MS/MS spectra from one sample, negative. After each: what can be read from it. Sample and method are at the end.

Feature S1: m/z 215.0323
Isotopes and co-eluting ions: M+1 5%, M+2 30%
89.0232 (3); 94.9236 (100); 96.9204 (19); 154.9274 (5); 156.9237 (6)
Reads as inorganic or metal-containing ion. (p = 0.80). Retention time: 71 s. CE 30.

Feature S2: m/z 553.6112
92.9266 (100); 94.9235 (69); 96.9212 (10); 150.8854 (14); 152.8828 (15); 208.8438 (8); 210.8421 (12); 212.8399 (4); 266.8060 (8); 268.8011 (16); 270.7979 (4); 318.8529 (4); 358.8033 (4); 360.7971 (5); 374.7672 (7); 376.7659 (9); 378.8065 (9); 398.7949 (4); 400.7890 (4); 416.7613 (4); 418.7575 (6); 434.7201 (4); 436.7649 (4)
Reads as inorganic or metal-containing ion. (p = 0.80). Retention time: 72 s. CE 30.

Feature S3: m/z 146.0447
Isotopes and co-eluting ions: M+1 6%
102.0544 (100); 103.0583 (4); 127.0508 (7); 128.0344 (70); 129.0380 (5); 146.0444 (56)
Neutral losses: CO2 to 102.0544. Retention time: 70 s. CE 30.

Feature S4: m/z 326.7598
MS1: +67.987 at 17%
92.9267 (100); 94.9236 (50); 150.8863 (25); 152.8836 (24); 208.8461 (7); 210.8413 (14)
Reads as inorganic or metal-containing ion. (p = 0.80). Retention time: 71 s. CE 30.

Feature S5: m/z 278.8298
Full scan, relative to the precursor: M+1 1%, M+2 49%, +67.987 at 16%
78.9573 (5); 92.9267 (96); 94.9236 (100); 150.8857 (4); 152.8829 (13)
Reads as inorganic or metal-containing ion. (p = 0.80). Retention time: 71 s. CE 30.

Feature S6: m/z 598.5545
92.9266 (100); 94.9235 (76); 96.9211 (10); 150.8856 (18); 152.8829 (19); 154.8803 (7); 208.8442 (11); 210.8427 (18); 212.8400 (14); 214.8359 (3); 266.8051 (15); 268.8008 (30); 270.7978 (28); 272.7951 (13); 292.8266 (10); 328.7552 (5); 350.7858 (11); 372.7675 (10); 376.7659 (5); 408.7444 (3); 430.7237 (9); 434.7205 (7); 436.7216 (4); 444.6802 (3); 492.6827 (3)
Reads as inorganic or metal-containing ion. (p = 0.80). Retention time: 70 s. CE 30.

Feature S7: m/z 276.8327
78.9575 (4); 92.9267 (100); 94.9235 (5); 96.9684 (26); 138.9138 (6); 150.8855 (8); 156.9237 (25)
Reads as inorganic or metal-containing ion. (p = 0.80). Retention time: 72 s. CE 30.

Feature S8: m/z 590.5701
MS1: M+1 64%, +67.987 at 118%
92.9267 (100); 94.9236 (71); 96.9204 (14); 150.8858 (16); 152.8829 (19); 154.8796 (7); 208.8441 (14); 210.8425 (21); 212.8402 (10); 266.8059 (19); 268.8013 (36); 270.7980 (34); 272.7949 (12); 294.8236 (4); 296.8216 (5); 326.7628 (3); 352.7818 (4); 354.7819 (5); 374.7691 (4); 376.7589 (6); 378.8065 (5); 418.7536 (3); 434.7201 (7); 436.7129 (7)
Reads as inorganic or metal-containing ion. (p = 0.80). Retention time: 70 s. CE 30.

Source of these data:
Source: Homo sapiens
Mass spectrometer: Agilent 6545 QTOF
Study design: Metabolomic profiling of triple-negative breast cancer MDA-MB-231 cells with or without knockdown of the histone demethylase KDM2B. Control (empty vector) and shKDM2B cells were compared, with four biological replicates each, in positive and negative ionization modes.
Sample metadata: material: breast cancer cells; strain: MDA-MB-231; genotype: control (empty vector); extract: 80% methanol; chromatography: Reversed phase; Agilent InfityLab Poroshell 120 SB-C18 (100 x 2.1mm, 2.7um)
Study: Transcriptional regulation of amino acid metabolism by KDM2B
